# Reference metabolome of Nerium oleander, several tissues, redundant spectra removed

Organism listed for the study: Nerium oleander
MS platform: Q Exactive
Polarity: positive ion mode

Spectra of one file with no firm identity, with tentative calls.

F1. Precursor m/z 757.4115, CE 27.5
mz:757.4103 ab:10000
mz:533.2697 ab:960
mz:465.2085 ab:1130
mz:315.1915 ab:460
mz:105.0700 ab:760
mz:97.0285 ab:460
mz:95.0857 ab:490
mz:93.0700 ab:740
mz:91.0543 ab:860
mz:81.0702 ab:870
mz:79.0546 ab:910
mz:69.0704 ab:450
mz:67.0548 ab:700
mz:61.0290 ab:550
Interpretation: Small ions: 105.0700 C8H9+, 97.0285 C5H5O2+, 95.0857 C7H11+, 93.0700 C7H9+, 91.0543 C7H7+, 81.0702 C6H9+, 79.0546 C6H7+.

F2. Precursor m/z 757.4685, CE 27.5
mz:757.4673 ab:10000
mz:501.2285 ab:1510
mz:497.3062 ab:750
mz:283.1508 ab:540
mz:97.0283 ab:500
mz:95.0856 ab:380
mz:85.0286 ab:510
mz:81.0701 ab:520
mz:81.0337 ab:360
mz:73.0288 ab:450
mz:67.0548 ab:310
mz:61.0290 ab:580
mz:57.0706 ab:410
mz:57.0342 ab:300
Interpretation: C38H70NaO13+; most likely C38H70O13 as [M+Na]+. No structure assigned.
Peak formulas, by exact mass: m/z 757.4673 C38H70NaO13+ precursor; m/z 501.2285 C22H38NaO11+; m/z 497.3062 C25H46NaO8+; m/z 283.1508 C13H24NaO5+; m/z 97.0283 C5H5O2+; m/z 95.0856 C7H11+; m/z 85.0286 C4H5O2+; m/z 81.0701 C6H9+; m/z 81.0337 C5H5O+; m/z 73.0288 C3H5O2+; m/z 67.0548 C5H7+; m/z 61.0290 C2H5O2+; m/z 57.0706 C4H9+; m/z 57.0342 C3H5O+

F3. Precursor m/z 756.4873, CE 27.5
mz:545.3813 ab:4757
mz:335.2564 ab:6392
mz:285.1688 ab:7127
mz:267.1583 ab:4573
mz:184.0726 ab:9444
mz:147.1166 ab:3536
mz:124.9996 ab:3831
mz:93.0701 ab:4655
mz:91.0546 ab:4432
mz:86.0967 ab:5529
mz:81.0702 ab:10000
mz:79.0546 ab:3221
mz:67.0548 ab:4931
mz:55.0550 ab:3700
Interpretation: Small ions: 147.1166 C11H15+, 93.0701 C7H9+, 91.0546 C7H7+, 86.0967 C5H12N+, 81.0702 C6H9+, 79.0546 C6H7+.

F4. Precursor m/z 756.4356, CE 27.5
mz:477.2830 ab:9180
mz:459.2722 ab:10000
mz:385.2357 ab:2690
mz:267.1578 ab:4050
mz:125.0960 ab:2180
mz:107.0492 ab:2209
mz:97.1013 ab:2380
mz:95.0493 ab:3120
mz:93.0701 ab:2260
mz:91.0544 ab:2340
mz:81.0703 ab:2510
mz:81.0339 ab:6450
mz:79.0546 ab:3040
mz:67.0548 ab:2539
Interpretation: Small ions: 125.0960 C8H13O+, 107.0492 C7H7O+, 97.1013 C7H13+, 95.0493 C6H7O+, 93.0701 C7H9+, 91.0544 C7H7+, 81.0703 C6H9+, 81.0339 C5H5O+, 79.0546 C6H7+.

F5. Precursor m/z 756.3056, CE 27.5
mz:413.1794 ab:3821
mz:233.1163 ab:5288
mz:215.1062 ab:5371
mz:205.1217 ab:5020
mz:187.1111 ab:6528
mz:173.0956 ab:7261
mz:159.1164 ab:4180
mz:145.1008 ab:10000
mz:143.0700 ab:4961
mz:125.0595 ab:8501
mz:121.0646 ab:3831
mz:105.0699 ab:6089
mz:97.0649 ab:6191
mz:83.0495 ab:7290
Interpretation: C35H50NO17+; most likely C35H46O17 as [M+NH4]+. No structure assigned.
Peak formulas, by exact mass: m/z 413.1794 C20H29O9+; m/z 233.1163 C14H17O3+; m/z 215.1062 C14H15O2+; m/z 205.1217 C13H17O2+; m/z 187.1111 C13H15O+; m/z 173.0956 C12H13O+; m/z 159.1164 C12H15+; m/z 145.1008 C11H13+; m/z 143.0700 C7H11O3+; m/z 125.0595 C7H9O2+; m/z 121.0646 C8H9O+; m/z 105.0699 C8H9+; m/z 97.0649 C6H9O+; m/z 83.0495 C5H7O+

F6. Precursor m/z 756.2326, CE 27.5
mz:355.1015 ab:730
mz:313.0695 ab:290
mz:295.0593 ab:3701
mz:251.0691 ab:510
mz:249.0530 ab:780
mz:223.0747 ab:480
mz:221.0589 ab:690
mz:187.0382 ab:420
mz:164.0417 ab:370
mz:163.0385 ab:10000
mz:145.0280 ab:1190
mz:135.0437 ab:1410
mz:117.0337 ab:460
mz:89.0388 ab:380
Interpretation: Ion formula probably C33H42NO19+.
Peak formulas, by exact mass: m/z 355.1015 C16H19O9+; m/z 295.0593 C17H11O5+; m/z 251.0691 C16H11O3+; m/z 223.0747 C15H11O2+; m/z 221.0589 C15H9O2+; m/z 187.0382 C11H7O3+; m/z 163.0385 C9H7O3+; m/z 145.0280 C9H5O2+; m/z 135.0437 C8H7O2+; m/z 117.0337 C8H5O+

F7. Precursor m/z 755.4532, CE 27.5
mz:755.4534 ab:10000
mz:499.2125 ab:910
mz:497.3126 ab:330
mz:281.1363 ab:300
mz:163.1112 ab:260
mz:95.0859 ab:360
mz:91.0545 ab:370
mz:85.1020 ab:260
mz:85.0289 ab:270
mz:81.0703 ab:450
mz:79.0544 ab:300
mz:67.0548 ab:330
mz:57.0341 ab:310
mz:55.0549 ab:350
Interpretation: Small ions: 163.1112 C11H15O+, 95.0859 C7H11+, 91.0545 C7H7+, 81.0703 C6H9+, 79.0544 C6H7+.

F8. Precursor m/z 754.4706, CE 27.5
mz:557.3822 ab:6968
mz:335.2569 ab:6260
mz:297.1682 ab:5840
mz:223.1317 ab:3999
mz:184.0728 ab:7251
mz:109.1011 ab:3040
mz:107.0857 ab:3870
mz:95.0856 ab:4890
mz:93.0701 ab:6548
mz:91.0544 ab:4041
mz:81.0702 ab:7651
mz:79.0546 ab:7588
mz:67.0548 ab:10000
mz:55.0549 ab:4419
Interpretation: Small ions: 109.1011 C8H13+, 107.0857 C8H11+, 95.0856 C7H11+, 93.0701 C7H9+, 91.0544 C7H7+, 81.0702 C6H9+, 79.0546 C6H7+.

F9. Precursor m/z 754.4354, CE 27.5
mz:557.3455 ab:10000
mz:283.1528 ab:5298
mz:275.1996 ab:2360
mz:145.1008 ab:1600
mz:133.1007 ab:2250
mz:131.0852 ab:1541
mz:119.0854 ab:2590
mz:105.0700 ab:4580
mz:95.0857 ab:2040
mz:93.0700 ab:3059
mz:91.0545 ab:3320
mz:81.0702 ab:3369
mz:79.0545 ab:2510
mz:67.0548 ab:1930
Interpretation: C39H64NO13+; most likely C39H60O13 as [M+NH4]+. No structure assigned.
Peak formulas, by exact mass: m/z 557.3455 C33H49O7+; m/z 283.1528 C15H23O5+; m/z 275.1996 C18H27O2+; m/z 145.1008 C11H13+; m/z 133.1007 C10H13+; m/z 131.0852 C10H11+; m/z 119.0854 C9H11+; m/z 105.0700 C8H9+; m/z 95.0857 C7H11+; m/z 93.0700 C7H9+; m/z 91.0545 C7H7+; m/z 81.0702 C6H9+; m/z 79.0545 C6H7+; m/z 67.0548 C5H7+

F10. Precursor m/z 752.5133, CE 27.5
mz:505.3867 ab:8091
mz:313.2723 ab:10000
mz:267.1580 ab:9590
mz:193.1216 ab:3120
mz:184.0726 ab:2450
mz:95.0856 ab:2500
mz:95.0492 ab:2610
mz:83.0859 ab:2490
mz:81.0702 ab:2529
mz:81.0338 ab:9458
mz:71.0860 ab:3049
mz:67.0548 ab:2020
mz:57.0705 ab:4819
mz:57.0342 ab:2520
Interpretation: Formula candidates: C38H74NO13+ (75% of fragment height). Assuming C38H74NO13+: peaks explained: 313.2723 C19H37O3+, 267.1580 C15H23O4+, 193.1216 C12H17O2+, 95.0856 C7H11+, 95.0492 C6H7O+, 83.0859 C6H11+, 81.0702 C6H9+, 81.0338 C5H5O+, 71.0860 C5H11+, 67.0548 C5H7+, 57.0705 C4H9+, 57.0342 C3H5O+.

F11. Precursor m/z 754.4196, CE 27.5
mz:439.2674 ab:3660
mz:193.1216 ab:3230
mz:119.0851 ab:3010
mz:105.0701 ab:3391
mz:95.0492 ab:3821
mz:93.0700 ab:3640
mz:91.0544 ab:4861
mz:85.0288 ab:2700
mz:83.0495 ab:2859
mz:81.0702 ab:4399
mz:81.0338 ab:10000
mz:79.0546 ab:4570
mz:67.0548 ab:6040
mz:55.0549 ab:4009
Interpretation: Small ions: 119.0851 C9H11+, 105.0701 C8H9+, 95.0492 C6H7O+, 93.0700 C7H9+, 91.0544 C7H7+, 85.0288 C4H5O2+, 83.0495 C5H7O+, 81.0702 C6H9+, 81.0338 C5H5O+, 79.0546 C6H7+.

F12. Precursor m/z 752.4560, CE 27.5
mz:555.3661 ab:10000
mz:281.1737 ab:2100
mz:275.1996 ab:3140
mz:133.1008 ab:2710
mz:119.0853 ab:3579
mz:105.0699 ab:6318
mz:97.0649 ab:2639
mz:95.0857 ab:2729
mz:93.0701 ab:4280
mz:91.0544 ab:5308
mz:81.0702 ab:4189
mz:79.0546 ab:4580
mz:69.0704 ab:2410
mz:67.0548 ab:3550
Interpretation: Ion formula probably C40H66NO12+.
Peak formulas, by exact mass: m/z 555.3661 C34H51O6+; m/z 281.1737 C16H25O4+; m/z 275.1996 C18H27O2+; m/z 133.1008 C10H13+; m/z 119.0853 C9H11+; m/z 105.0699 C8H9+; m/z 97.0649 C6H9O+; m/z 95.0857 C7H11+; m/z 93.0701 C7H9+; m/z 91.0544 C7H7+; m/z 81.0702 C6H9+; m/z 79.0546 C6H7+; m/z 69.0704 C5H9+; m/z 67.0548 C5H7+

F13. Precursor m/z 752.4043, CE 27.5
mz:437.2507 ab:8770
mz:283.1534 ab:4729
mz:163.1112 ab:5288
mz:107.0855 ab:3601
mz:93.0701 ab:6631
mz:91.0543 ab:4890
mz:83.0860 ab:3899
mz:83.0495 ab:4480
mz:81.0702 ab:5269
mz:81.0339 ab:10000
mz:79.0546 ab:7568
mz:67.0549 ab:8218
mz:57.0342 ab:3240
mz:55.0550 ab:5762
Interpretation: Small ions: 163.1112 C11H15O+, 107.0855 C8H11+, 93.0701 C7H9+, 91.0543 C7H7+, 83.0860 C6H11+, 83.0495 C5H7O+, 81.0702 C6H9+, 81.0339 C5H5O+, 79.0546 C6H7+.

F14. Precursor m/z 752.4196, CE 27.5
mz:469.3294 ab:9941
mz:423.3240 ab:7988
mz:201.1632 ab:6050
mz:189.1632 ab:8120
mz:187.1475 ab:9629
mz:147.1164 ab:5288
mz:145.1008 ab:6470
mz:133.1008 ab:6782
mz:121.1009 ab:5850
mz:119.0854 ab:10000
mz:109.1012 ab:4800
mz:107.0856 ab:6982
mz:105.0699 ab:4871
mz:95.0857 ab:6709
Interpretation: Ion formula probably C39H62NO13+.
Peak formulas, by exact mass: m/z 469.3294 C30H45O4+; m/z 423.3240 C29H43O2+; m/z 201.1632 C15H21+; m/z 189.1632 C14H21+; m/z 187.1475 C14H19+; m/z 147.1164 C11H15+; m/z 145.1008 C11H13+; m/z 133.1008 C10H13+; m/z 121.1009 C9H13+; m/z 119.0854 C9H11+; m/z 109.1012 C8H13+; m/z 107.0856 C8H11+; m/z 105.0699 C8H9+; m/z 95.0857 C7H11+

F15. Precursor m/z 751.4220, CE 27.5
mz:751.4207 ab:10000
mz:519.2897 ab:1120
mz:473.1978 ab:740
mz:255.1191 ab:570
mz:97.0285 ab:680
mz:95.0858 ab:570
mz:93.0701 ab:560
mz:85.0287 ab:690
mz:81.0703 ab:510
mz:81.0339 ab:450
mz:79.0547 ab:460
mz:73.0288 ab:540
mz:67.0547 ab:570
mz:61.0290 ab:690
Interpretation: C38H64NaO13+; most likely C38H64O13 as [M+Na]+. No structure assigned.
Peak formulas, by exact mass: m/z 751.4207 C38H64NaO13+ precursor; m/z 473.1978 C20H34NaO11+; m/z 255.1191 C11H20NaO5+; m/z 97.0285 C5H5O2+; m/z 95.0858 C7H11+; m/z 93.0701 C7H9+; m/z 85.0287 C4H5O2+; m/z 81.0703 C6H9+; m/z 81.0339 C5H5O+; m/z 79.0547 C6H7+; m/z 73.0288 C3H5O2+; m/z 67.0547 C5H7+; m/z 61.0290 C2H5O2+

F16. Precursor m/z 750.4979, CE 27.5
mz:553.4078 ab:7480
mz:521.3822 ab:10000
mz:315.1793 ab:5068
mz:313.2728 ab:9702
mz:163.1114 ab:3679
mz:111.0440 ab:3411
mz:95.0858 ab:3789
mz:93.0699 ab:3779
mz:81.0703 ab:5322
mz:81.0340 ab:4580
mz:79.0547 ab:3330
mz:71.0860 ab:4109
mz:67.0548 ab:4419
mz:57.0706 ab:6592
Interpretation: Small ions: 163.1114 C11H15O+, 111.0440 C6H7O2+, 95.0858 C7H11+, 93.0699 C7H9+, 81.0703 C6H9+, 81.0340 C5H5O+, 79.0547 C6H7+, 71.0860 C5H11+.

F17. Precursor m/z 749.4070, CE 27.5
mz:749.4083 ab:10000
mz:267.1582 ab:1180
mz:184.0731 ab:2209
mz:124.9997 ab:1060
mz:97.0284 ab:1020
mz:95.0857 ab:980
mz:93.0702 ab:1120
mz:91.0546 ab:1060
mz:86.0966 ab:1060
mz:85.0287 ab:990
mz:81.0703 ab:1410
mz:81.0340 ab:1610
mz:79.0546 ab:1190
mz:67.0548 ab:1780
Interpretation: Small ions: 97.0284 C5H5O2+, 95.0857 C7H11+, 93.0702 C7H9+, 91.0546 C7H7+, 86.0966 C5H12N+, 85.0287 C4H5O2+, 81.0703 C6H9+, 81.0340 C5H5O+, 79.0546 C6H7+.

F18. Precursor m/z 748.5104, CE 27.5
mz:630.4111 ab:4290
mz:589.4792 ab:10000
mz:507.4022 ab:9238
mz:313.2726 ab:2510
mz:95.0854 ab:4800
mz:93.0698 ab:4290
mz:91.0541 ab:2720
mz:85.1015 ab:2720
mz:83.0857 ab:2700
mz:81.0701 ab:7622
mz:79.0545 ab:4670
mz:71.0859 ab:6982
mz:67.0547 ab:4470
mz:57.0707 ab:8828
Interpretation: Ion formula probably C39H75NO10P+. Class: Glycerophospholipids.
Peak formulas, by exact mass: m/z 630.4111 C33H61NO8P+; m/z 507.4022 C31H55O5+; m/z 313.2726 C19H37O3+; m/z 95.0854 C7H11+; m/z 93.0698 C7H9+; m/z 91.0541 C7H7+; m/z 85.1015 C6H13+; m/z 83.0857 C6H11+; m/z 81.0701 C6H9+; m/z 79.0545 C6H7+; m/z 71.0859 C5H11+; m/z 67.0547 C5H7+; m/z 57.0707 C4H9+

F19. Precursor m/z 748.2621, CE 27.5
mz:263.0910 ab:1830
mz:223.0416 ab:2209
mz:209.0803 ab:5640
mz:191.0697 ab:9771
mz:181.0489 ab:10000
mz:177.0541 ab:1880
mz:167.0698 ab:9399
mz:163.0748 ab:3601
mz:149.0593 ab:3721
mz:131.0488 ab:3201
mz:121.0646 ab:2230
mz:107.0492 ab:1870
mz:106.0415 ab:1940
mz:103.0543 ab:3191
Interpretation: Small ions: 121.0646 C8H9O+, 107.0492 C7H7O+, 103.0543 C8H7+. Formula candidates: C32H46NO19+ (97% of fragment height); C36H46NO14S+ (97% of fragment height).

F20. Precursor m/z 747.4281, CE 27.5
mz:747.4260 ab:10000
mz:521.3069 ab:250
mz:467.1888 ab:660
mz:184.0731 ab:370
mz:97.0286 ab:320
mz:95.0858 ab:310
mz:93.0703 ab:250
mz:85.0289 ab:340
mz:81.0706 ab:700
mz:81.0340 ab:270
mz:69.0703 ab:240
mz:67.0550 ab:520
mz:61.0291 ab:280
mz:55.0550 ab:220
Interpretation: Small ions: 97.0286 C5H5O2+, 95.0858 C7H11+, 93.0703 C7H9+, 85.0289 C4H5O2+, 69.0703 C5H9+.

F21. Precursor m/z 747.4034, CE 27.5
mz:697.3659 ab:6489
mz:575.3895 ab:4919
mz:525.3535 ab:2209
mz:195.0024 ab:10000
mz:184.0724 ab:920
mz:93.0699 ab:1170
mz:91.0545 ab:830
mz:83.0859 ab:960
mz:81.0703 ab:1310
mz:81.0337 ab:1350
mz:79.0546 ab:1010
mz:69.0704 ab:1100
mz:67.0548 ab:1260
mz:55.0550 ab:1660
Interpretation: Small ions: 93.0699 C7H9+, 91.0545 C7H7+, 83.0859 C6H11+, 81.0703 C6H9+, 81.0337 C5H5O+, 79.0546 C6H7+, 69.0704 C5H9+.

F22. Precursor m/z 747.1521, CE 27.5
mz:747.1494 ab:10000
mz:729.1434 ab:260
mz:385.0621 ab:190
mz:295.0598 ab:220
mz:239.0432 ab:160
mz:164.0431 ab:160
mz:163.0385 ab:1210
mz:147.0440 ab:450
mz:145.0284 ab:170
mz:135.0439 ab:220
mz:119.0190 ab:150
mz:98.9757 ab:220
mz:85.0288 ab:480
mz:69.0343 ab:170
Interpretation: Precursor loses H2O to 729.1434. Small ions: 85.0288 C4H5O2+.

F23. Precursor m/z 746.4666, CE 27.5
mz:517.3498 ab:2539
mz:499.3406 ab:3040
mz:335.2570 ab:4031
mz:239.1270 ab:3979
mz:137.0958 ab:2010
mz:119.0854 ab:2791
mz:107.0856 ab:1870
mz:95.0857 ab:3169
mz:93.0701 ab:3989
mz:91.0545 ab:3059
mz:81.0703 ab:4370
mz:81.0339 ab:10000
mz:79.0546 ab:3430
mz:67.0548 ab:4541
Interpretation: Small ions: 137.0958 C9H13O+, 119.0854 C9H11+, 107.0856 C8H11+, 95.0857 C7H11+, 93.0701 C7H9+, 91.0545 C7H7+, 81.0703 C6H9+, 81.0339 C5H5O+, 79.0546 C6H7+.

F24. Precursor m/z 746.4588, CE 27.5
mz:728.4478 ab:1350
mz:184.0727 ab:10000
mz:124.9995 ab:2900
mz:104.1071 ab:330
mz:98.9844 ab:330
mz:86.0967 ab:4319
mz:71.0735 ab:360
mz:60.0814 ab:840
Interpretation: Tentatively the lipid PC 30:4;O3 (C38H68NO11P, [M+H]+).
Peak formulas, by exact mass: m/z 728.4478 C38H67NO10P+; m/z 184.0727 C5H15NO4P+; m/z 124.9995 C2H6O4P+; m/z 86.0967 C5H12N+; m/z 60.0814 C3H10N+

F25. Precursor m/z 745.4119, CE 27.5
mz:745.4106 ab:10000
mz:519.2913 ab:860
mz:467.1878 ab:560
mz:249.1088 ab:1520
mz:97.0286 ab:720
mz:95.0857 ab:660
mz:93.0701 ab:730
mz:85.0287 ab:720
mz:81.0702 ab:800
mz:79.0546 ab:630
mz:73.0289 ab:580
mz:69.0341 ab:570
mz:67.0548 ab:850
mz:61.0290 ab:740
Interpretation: C39H62NaO12+; most likely C39H62O12 as [M+Na]+. No structure assigned.
Peak formulas, by exact mass: m/z 745.4106 C39H62NaO12+ precursor; m/z 519.2913 C27H44NaO8+; m/z 467.1878 C21H32NaO10+; m/z 249.1088 C12H18NaO4+; m/z 97.0286 C5H5O2+; m/z 95.0857 C7H11+; m/z 93.0701 C7H9+; m/z 85.0287 C4H5O2+; m/z 81.0702 C6H9+; m/z 79.0546 C6H7+; m/z 73.0289 C3H5O2+; m/z 69.0341 C4H5O+; m/z 67.0548 C5H7+; m/z 61.0290 C2H5O2+

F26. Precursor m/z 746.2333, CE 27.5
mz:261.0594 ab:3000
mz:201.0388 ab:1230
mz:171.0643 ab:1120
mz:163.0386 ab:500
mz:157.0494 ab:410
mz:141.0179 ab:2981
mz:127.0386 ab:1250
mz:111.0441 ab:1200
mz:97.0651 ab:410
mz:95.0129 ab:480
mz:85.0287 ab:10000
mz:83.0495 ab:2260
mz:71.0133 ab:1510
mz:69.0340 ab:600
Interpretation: Formula candidates: C28H44NO22+ (88% of fragment height). Assuming C28H44NO22+: main product ions: 261.0594 C10H13O8+, 201.0388 C8H9O6+, 171.0643 C8H11O4+, 163.0386 C9H7O3+, 157.0494 C7H9O4+, 141.0179 C6H5O4+, 127.0386 C6H7O3+, 111.0441 C6H7O2+, 97.0651 C6H9O+, 95.0129 C5H3O2+, 85.0287 C4H5O2+, 83.0495 C5H7O+, 71.0133 C3H3O2+, 69.0340 C4H5O+.

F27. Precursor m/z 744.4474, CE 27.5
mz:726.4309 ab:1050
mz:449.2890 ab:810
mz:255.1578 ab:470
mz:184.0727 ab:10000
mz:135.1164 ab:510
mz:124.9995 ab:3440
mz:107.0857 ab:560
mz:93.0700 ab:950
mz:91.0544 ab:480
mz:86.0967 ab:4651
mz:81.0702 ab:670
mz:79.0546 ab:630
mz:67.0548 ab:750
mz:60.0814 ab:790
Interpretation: Small ions: 135.1164 C10H15+, 107.0857 C8H11+, 93.0700 C7H9+, 86.0967 C5H12N+, 81.0702 C6H9+, 79.0546 C6H7+.

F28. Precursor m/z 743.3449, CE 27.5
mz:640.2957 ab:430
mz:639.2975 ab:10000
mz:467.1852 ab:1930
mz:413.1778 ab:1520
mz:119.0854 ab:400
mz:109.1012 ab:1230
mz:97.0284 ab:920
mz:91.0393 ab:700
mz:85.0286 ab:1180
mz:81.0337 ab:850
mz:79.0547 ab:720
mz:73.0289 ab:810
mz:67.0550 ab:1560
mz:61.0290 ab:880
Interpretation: Small ions: 109.1012 C8H13+, 97.0284 C5H5O2+, 91.0393 C3H7O3+, 85.0286 C4H5O2+, 81.0337 C5H5O+, 79.0547 C6H7+, 73.0289 C3H5O2+.

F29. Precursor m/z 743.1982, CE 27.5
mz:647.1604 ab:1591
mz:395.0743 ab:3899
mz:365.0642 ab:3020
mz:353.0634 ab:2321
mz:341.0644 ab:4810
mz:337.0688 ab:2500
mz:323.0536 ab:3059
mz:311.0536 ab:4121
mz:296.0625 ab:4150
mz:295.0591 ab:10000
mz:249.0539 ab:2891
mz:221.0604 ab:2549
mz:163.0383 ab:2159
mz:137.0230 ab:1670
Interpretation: Unassigned.
